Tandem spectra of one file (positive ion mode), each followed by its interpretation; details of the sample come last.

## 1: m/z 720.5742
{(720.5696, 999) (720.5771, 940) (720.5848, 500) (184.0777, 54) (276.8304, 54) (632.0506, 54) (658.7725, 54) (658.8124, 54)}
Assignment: Best ion formula, uncertain: C39H80N2O7P+. What was isolated is the M+1 isotope of that ion. RT = 6.9 min

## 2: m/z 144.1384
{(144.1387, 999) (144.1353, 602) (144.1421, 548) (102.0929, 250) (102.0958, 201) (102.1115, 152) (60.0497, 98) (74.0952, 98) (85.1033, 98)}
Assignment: Best ion formula, uncertain: C8H18NO+. A better scan would help confirm this. RT = 16.3 min

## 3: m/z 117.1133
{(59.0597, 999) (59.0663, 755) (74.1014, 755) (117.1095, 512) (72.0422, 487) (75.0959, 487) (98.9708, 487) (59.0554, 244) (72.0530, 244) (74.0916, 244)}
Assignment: Best ion formula, uncertain: C4H13N4+. This spectrum alone may not be enough to confirm it. RT = 18.7 min

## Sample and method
Sample origin: Homo sapiens
Preparation in this study: Plasma lipid extraction; UPLC (ACQUITY H-Class) coupled to TripleTOF 5600 mass spectrometer.
Clinical group: healthy control
Material: plasma
Study: Comparable plasma lipid changes in patients with high-grade cervical intraepithelial neoplasia and patients with cervical cancer
